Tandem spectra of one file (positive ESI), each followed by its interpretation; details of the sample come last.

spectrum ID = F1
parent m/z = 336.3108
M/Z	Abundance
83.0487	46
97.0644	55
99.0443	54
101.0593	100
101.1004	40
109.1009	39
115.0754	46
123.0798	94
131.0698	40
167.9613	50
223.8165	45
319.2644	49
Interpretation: Tentatively Triethylene Glycol Monododecyl Ether, CCCCCCCCCCCCOCCOCCOCCO or a related isomer (C18H38O4, [M+NH4]+). This spectrum alone may not be enough to confirm it. The spectrum may be mixed. It comes off at 2.2 min. Collision energy 30.
Possible structures for C18H38O4 [M+NH4]+ (probability): Triethylene Glycol Monododecyl Ether, CCCCCCCCCCCCOCCOCCOCCO 37%; something else 63%
Assigned peaks: 83.0487 C5H7O+; 97.0644 C6H9O+; 99.0443 C5H7O2+; 101.0593 C5H9O2+; 109.1009 C8H13+; 115.0754 C6H11O2+; 123.0798 C8H11O+; 131.0698 C6H11O3+

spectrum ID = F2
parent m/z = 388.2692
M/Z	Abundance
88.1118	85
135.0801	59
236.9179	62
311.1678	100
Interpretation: Best ion formula, uncertain: C20H38NO6+. This scan alone may not settle the call. The spectrum may be mixed. It comes off at 2.2 min. Collision energy 30.

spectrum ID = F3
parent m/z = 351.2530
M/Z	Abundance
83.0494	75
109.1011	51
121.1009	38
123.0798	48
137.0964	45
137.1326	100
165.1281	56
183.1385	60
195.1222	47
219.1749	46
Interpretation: Likely formula C21H34O4 ([M+H]+, ion C21H35O4+). The spectrum may be mixed. It comes off at 2.2 min. Collision energy 30.
Possible structures for C21H34O4 [M+H]+ (probability): CCC1OC(=O)C(C)=CC(C)C(O)C(C)CC(C)C(=O)C(C)=CC1C 49%; CC1CCC(C(C)C)C2(C1)OCCC(CC1CC=CC(CC=O)O1)O2 14%; C=C(CC)C(C)CC1CC(C)CC(C)C(=O)CC(O)C(C)=CC(=O)O1 5%; something else 32%
Assigned peaks: 83.0494 C5H7O+; 109.1011 C8H13+; 121.1009 C9H13+; 123.0798 C8H11O+; 137.0964 C9H13O+; 137.1326 C10H17+; 165.1281 C11H17O+; 183.1385 C11H19O2+

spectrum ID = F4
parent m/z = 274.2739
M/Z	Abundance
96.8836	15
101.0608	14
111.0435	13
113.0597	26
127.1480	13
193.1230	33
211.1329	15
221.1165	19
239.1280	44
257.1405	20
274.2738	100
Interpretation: Best ion formula, uncertain: C16H36NO2+. The spectrum may be mixed. It comes off at 2.2 min. Collision energy 30.

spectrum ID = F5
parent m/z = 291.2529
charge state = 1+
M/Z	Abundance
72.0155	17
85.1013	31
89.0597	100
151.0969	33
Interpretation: Tentatively 2-[2-(2-decoxyethoxy)ethoxy]ethanol, CCCCCCCCCCOCCOCCOCCO or a related isomer (C16H34O4, [M+H]+). Class: Organooxygen compounds. It comes off at 2.2 min. Collision energy 30.
Possible structures for C16H34O4 [M+H]+ (probability): 2-[2-(2-decoxyethoxy)ethoxy]ethanol, CCCCCCCCCCOCCOCCOCCO 50%; something else 50%
Assigned peaks: 85.1013 C6H13+; 151.0969 C6H15O4+

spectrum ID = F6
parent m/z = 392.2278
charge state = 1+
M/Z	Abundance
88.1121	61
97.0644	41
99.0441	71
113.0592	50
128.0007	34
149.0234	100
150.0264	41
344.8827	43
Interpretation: Best ion formula, uncertain: C18H34NO8+. It comes off at 2.2 min. Collision energy 30.
Assigned peaks: 88.1121 C5H14N+; 97.0644 C6H9O+; 99.0441 C5H7O2+; 113.0592 C6H9O2+; 149.0234 C8H5O3+

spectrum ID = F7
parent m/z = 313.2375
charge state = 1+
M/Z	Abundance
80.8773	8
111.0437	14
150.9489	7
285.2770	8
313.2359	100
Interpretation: Best ion formula, uncertain: C18H33O4+. This scan alone may not settle the call. It comes off at 2.2 min. Collision energy 30.

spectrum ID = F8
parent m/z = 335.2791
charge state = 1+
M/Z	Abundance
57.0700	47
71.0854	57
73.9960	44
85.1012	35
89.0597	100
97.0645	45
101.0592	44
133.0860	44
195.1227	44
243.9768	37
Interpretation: Tentatively 2-[2-[2-(2-decoxyethoxy)ethoxy]ethoxy]ethanol, CCCCCCCCCCOCCOCCOCCOCCO or a related isomer (C18H38O5, [M+H]+). Class: Organooxygen compounds. The spectrum may be mixed. It comes off at 2.2 min. Collision energy 30.
Possible structures for C18H38O5 [M+H]+ (probability): 2-[2-[2-(2-decoxyethoxy)ethoxy]ethoxy]ethanol, CCCCCCCCCCOCCOCCOCCOCCO 65%; something else 35%
Assigned peaks: 57.0700 C4H9+; 71.0854 C5H11+; 85.1012 C6H13+; 97.0645 C6H9O+; 101.0592 C5H9O2+; 195.1227 C8H19O5+

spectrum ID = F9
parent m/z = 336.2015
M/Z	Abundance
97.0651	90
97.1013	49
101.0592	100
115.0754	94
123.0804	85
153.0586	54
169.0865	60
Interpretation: Likely formula C15H26O7 ([M+NH4]+, ion C15H30NO7+). The spectrum may be mixed. It comes off at 2.2 min. Collision energy 30.
Assigned peaks: 97.0651 C6H9O+; 97.1013 C7H13+; 101.0592 C5H9O2+; 115.0754 C6H11O2+; 123.0804 C8H11O+; 169.0865 C9H13O3+

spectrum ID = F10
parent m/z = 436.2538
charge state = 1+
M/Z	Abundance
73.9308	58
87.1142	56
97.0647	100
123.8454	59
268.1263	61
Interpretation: Best ion formula, uncertain: C20H38NO9+. Another ion of the same compound would help confirm this. Some main peaks are unassigned, so the spectrum may be mixed. It comes off at 2.2 min. Collision energy 30.

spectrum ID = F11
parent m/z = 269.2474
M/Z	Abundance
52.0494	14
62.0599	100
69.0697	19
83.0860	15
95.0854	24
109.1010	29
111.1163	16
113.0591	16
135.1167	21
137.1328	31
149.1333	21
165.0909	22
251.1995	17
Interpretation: Likely formula C17H32O2 ([M+H]+, ion C17H33O2+). Some main peaks are unassigned, so the spectrum may be mixed. The spectrum may be mixed. It comes off at 2.2 min. Collision energy 30.

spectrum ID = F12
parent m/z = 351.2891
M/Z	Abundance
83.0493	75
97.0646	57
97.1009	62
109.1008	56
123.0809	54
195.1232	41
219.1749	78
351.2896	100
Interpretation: Best ion formula, uncertain: C22H39O3+. The spectrum may be mixed. It comes off at 2.2 min. Collision energy 30.
Possible structures for C22H38O3 [M+H]+ (probability): O=C(CC1CCC(C2CCC(CO)CC2)CC1)OCC1CCCCC1 16%; 4-hydroxy-6-heptadecylpyran-2-one, CCCCCCCCCCCCCCCCCc1cc(O)cc(=O)o1 9%; CC1CCC(OCC2CCC(CCC3CCC(C)C(=O)O3)CC2)CC1 8%; CC1CCC(OCC2CCC(CCC3CCC(C)OC3=O)CC2)CC1 7%; something else 60%
Assigned peaks: 83.0493 C5H7O+; 97.0646 C6H9O+; 97.1009 C7H13+; 109.1008 C8H13+; 123.0809 C8H11O+; 219.1749 C15H23O+; 351.2896 C22H39O3+ (precursor)

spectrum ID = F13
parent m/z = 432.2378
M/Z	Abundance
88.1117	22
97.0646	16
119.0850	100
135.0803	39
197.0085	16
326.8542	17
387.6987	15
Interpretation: Best ion formula, uncertain: C24H34NO6+. The spectrum may be mixed. It comes off at 2.2 min. Collision energy 30.
Assigned peaks: 88.1117 C5H14N+; 97.0646 C6H9O+; 119.0850 C9H11+; 135.0803 C9H11O+; 197.0085 C8H5O6+

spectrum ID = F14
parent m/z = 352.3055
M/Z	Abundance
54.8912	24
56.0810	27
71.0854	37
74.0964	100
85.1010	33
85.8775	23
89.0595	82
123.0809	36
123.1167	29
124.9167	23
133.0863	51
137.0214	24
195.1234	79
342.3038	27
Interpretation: Best ion formula, uncertain: C18H42NO5+. The spectrum may be mixed. It comes off at 2.2 min. Collision energy 30.
Assigned peaks: 71.0854 C5H11+; 85.1010 C6H13+; 123.0809 C8H11O+; 123.1167 C9H15+

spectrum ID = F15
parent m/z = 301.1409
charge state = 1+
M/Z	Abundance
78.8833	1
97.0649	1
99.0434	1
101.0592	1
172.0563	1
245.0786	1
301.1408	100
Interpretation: Tentatively Dibutyl phthalate, CCCCOC(=O)c1ccccc1C(=O)OCCCC or a related isomer (C16H22O4, [M+Na]+). It comes off at 2.2 min. Collision energy 30.
Possible structures for C16H22O4 [M+Na]+ (probability): Dibutyl phthalate, CCCCOC(=O)c1ccccc1C(=O)OCCCC 30%; Dibutyl terephthalate, CCCCOC(=O)c1ccc(C(=O)OCCCC)cc1 4%; something else 66%
Assigned peaks: 97.0649 C6H9O+; 99.0434 C5H7O2+; 101.0592 C5H9O2+; 245.0786 C12H14NaO4+ (loss of C4H8); 301.1408 C16H22NaO4+ (precursor)

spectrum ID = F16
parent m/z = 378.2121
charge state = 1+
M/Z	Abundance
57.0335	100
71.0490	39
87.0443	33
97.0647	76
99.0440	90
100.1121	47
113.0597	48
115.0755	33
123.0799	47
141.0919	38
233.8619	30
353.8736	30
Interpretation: The ion is C17H32NO8+. This scan alone may not settle the call. It comes off at 2.2 min. Collision energy 30.
Assigned peaks: 57.0335 C3H5O+; 71.0490 C4H7O+; 87.0443 C4H7O2+; 97.0647 C6H9O+; 99.0440 C5H7O2+; 113.0597 C6H9O2+; 115.0755 C6H11O2+; 123.0799 C8H11O+

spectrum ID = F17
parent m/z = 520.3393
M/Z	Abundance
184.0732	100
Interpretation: Likely the lipid LPC 18:2 (C26H50NO7P, [M+H]+). It comes off at 2.2 min. Collision energy 30.
Assigned peaks: 184.0732 C5H15NO4P+

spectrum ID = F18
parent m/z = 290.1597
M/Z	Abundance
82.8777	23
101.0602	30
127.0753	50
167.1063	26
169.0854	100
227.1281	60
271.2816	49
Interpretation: Likely formula C13H20O6 ([M+NH4]+, ion C13H24NO6+). It comes off at 2.2 min. Collision energy 30.
Assigned peaks: 101.0602 C5H9O2+; 127.0753 C7H11O2+; 167.1063 C10H15O2+; 169.0854 C9H13O3+; 227.1281 C12H19O4+ (loss of CH5NO2)

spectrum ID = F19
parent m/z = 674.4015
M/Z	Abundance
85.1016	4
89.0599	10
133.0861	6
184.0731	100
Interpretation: Likely the lipid PS 28:3 (C34H60NO10P, [M+H]+). It comes off at 2.2 min. Collision energy 30.
Assigned peaks: 85.1016 C6H13+; 184.0731 C5H15NO4P+

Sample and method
Organism: Caenorhabditis elegans
Mass spectrometer: Thermo Orbitrap ID-X Tribrid
Material: whole worms (day 1 adults)
Time: day 1 adult
Genotype: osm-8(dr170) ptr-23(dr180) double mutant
Method: positive mode lipidomics, C18
Medium: NGM plates with OP50, 51 mM NaCl
This injection: sample source: C.Elegans tissue
Dataset: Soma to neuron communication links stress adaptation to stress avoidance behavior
